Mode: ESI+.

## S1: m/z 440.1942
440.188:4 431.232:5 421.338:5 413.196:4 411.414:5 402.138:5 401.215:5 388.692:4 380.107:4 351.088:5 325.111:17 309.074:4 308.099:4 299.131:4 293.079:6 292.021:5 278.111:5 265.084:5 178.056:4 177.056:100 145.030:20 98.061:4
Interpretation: Ion formula probably C21H30NO9+. A better scan would help confirm this. It comes off at 245 s.
Fragment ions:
  177.056: C10H9O3+
  293.079: C18H13O4+
  440.188: C21H30NO9+ (precursor)

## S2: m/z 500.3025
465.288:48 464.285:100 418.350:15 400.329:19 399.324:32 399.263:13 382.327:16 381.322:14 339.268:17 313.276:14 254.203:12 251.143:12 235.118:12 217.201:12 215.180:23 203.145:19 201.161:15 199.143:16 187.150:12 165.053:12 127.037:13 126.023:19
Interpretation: [M+H]+ of C26H45NO6S; a weak lead is Taurodeoxycholic acid, CC(CCC(=O)NCCS(=O)(=O)O)C1CCC2C3CCC4CC(O)CCC4(C)C3CC(O)C12C or something close to it. It comes off at 246 s.
Fragment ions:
  126.023: C2H8NO3S+
  165.053: C9H9O3+
  187.150: C14H19+
  203.145: C11H23OS+
  215.180: C16H23+
  235.118: C10H19O6+
  251.143: C18H19O+
  339.268: C24H35O+
  381.322: C24H45OS+
  464.285: C26H42NO4S+ (loss of 2 H2O)
Ranked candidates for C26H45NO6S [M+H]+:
  Taurodeoxycholic acid, CC(CCC(=O)NCCS(=O)(=O)O)C1CCC2C3CCC4CC(O)CCC4(C)C3CC(O)C12C 0.26
  CC(CCC(=O)NCCS(=O)(=O)O)C1CCC2C1C(C)CC1C2C(O)CC2CC(O)CCC21C 0.04
  not listed 0.70

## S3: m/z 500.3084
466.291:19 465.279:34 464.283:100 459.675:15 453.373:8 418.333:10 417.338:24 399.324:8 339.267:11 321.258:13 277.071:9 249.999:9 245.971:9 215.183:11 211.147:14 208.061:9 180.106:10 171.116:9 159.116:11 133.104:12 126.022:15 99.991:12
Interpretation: Ion formula probably C26H46NO6S+. It comes off at 247 s.
Fragment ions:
  126.022: C2H8NO3S+
  133.104: C7H17S+
  171.116: C13H15+
  180.106: C7H18NO2S+
  208.061: C10H10NO4+
  211.147: C16H19+
  215.183: C13H27S+
  321.258: C24H33+
  339.267: C24H35O+
  418.333: C26H44NO3+ (loss of H2O3S)
  464.283: C26H42NO4S+ (loss of 2 H2O)
Ranked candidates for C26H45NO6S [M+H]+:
  Taurodeoxycholic acid, CC(CCC(=O)NCCS(=O)(=O)O)C1CCC2C3CCC4CC(O)CCC4(C)C3CC(O)C12C 0.17
  CC(CCC(=O)NCCS(=O)(=O)O)C1CCC2C1C(C)CC1C2C(O)CC2CC(O)CCC21C 0.06
  CC(CCC(=O)NCCS(=O)(=O)O)C1CCC2C3C(O)CC4C(O)CCCC4(C)C3CCC12C 0.03
  not listed 0.74

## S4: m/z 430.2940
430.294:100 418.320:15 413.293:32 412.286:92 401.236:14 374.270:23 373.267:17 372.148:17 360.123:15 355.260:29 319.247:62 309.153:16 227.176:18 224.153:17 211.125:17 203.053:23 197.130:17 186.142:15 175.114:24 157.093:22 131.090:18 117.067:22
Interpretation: Ion formula C26H40NO4+; adduct and structure open. A better scan would help confirm this. Much of the strong signal is not assigned to this ion. It comes off at 248 s.

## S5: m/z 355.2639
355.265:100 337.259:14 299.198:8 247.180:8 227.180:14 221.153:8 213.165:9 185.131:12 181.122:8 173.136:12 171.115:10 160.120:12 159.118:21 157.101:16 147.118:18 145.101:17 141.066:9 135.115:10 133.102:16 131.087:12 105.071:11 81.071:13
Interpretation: Ion formula probably C24H35O2+. May be an in-source fragment. It comes off at 251 s.

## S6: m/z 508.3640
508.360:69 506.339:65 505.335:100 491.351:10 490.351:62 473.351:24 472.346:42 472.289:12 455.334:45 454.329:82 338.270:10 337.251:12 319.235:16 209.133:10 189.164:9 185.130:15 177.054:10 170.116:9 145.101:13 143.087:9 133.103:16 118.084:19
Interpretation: Ion formula probably C29H50NO6+. It comes off at 257 s.
Fragment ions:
  143.087: C11H11+
  145.101: C11H13+
  170.116: C9H16NO2+
  177.054: C10H9O3+
  189.164: C14H21+
  209.133: C16H17+
  338.270: C20H36NO3+
  455.334: C26H47O6+ (loss of C3H3N)
  472.346: C29H46NO4+ (loss of 2 H2O)
  490.351: C29H48NO5+ (loss of H2O)
  508.360: C29H50NO6+ (precursor)
Ranked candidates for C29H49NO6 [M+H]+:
  Val-CA, CC(C)C(NC(=O)CCC(C)C1CCC2C3C(O)CC4CC(O)CCC4(C)C3CC(O)C12C)C(=O)O 0.06
  CCC1C(O)C2C(CC(O)C3(C)C(C(C)CCC(=O)NCCC(=O)O)CCC23)C2(C)CCC(O)CC12 0.05
  not listed 0.89

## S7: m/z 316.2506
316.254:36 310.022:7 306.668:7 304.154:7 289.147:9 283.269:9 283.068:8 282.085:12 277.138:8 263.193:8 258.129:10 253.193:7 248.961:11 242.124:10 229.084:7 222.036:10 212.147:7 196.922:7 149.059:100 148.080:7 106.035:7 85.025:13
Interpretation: Ion formula C17H34NO4+; adduct and structure open. Class: Fatty Acyls. A better scan would help confirm this. It comes off at 259 s.
Fragment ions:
  149.059: C9H9O2+

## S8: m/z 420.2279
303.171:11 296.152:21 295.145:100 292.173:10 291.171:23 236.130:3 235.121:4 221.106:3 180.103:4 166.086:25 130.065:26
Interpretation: Ion formula probably C25H30N3O3+. It comes off at 261 s.
Fragment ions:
  130.065: C9H8N+
  166.086: C9H12NO2+
  180.103: C10H14NO2+
  235.121: C16H15N2+
  291.171: C16H23N2O3+
  295.145: C18H19N2O2+
  303.171: C17H23N2O3+

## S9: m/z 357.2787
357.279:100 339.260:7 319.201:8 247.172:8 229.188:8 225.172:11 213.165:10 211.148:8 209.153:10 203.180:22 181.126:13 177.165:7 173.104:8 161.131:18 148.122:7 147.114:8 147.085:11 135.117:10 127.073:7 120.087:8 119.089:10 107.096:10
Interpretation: Ion formula probably C24H37O2+. It comes off at 262 s.

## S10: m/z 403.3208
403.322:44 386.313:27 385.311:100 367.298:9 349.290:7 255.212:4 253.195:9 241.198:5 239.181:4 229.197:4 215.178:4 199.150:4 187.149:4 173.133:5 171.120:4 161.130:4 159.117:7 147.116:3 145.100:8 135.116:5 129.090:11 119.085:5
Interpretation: [M+H-2H2O]+ of C26H46O5; a weak lead is CC(CCC(O)CCO)C1CCC2C3C(O)CC4CC(O)CCC4(C)C3CC(O)C12C or something close to it. Class: Steroids and steroid derivatives. It comes off at 266 s.
Fragment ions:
  119.085: C9H11+
  135.116: C10H15+
  159.117: C12H15+
  173.133: C13H17+
  349.290: C26H37+ (loss of 3 H2O)
  367.298: C26H39O+ (loss of 2 H2O)
  385.311: C26H41O2+ (loss of H2O)
  403.322: C26H43O3+ (precursor)

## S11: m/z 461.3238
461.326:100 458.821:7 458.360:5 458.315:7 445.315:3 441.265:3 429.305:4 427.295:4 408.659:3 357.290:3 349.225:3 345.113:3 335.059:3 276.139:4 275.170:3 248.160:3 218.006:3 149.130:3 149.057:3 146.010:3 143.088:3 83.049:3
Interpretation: Ion formula probably C28H45O5+. A better scan would help confirm this. It comes off at 266 s.

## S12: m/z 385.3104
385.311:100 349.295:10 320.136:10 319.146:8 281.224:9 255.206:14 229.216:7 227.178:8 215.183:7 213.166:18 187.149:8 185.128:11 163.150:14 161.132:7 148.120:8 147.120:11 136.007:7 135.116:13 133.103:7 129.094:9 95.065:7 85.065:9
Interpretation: Ion formula probably C26H41O2+. A better scan would help confirm this. It comes off at 267 s.

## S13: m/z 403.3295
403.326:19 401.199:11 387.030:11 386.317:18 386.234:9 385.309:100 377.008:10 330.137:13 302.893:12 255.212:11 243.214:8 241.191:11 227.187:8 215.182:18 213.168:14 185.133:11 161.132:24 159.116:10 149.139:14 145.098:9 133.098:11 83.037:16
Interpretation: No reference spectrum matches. No confident formula. By mass alone: 161.132 C12H17+, 149.139 C5H17N4O+. It comes off at 268 s.

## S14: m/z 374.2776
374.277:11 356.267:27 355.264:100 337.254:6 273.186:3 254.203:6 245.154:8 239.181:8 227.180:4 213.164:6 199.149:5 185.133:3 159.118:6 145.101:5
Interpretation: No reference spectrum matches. Formula candidates: C22H36N3O2+ 0.63. If right, neutral C22H35N3O2, [M+H]+. Assuming C22H36N3O2+: peaks explained: 245.154 C16H21O2+, 239.181 C18H23+, 213.164 C16H21+, 199.149 C15H19+, 159.118 C12H15+, 145.101 C11H13+. It comes off at 273 s.

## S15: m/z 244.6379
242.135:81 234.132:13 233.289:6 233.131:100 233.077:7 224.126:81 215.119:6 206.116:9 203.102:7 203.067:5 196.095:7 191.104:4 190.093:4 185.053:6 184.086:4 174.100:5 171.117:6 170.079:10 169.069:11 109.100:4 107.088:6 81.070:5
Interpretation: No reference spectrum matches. No confident formula. It comes off at 274 s.

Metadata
Sample origin: Homo sapiens
Instrument: impact
Study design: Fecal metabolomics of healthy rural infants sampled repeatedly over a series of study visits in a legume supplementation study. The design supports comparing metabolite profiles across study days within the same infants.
Clinical group: healthy
Time: day 24
Extract: ethanol-water (9:1)
Material: feces
Method: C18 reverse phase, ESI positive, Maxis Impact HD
Study: Malawi Legume Study
